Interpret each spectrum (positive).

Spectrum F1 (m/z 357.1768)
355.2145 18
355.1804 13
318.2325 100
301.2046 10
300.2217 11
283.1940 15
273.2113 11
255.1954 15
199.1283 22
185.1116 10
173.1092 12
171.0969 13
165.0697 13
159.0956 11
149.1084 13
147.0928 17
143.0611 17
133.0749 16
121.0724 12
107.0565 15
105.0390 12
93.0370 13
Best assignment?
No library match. No formula scored well. RT 5.1 min.

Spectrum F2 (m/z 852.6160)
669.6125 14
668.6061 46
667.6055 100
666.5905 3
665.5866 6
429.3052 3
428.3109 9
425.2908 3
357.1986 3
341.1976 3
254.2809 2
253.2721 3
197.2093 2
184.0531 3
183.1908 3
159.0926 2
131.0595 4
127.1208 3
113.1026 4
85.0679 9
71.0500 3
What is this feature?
Tentative composition C48H87NO9P+. RT 6.8 min.

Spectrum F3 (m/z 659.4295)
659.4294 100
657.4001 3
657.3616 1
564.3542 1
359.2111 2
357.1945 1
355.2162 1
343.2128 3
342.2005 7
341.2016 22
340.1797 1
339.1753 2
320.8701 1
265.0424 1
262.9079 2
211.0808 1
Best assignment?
C40H60NaO6+; most likely C40H60O6 as [M+Na]+. No structure assigned. RT 7.6 min.

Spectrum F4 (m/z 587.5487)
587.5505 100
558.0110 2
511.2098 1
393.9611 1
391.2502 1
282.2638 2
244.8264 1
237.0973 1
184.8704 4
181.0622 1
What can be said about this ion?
Likely inorganic or metal-containing ion. This scan alone may not settle the call. Estimated probability 0.70. RT 8.3 min.

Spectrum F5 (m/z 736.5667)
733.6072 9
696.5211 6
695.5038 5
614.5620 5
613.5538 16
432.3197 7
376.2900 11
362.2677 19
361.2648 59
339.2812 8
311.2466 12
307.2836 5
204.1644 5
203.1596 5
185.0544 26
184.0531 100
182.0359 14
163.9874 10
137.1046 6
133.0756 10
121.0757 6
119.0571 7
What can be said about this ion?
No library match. No formula scored well. Small ions: 133.0756 C8H9N2+, 121.0757 C7H9N2+. RT 8.4 min.

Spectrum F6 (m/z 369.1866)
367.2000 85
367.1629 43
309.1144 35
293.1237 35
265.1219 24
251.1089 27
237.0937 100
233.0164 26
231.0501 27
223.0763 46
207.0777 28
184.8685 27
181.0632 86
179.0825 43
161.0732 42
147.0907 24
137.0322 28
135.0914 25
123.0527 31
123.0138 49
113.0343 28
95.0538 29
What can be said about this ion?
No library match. No formula scored well. Small ions: 135.0914 C8H11N2+, 113.0343 C4H5N2O2+. RT 10.0 min.

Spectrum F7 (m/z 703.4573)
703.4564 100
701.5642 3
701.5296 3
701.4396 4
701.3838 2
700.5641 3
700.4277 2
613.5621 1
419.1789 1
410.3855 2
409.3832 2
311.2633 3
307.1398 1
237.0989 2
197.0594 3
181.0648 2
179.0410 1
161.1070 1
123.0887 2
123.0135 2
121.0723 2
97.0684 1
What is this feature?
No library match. No formula scored well. Small ions: 161.1070 C10H13N2+. RT 10.1 min.

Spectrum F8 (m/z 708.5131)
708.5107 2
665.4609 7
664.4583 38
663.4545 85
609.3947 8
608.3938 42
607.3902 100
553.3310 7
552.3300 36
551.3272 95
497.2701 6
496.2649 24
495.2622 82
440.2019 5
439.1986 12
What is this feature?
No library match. Ranked ion formulas (unconfirmed): C44H71NO4P+, score 0.10. Neutral losses: C2H7N to 663.4545. RT 11.0 min.

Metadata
MS platform: maXis
Study design: Extracts of soft corals of the genus Lobophytum collected at Sabang Island were profiled by LC-MS/MS for diterpenes (cembranoids) and analysed by molecular networking.
Run type: standard
Data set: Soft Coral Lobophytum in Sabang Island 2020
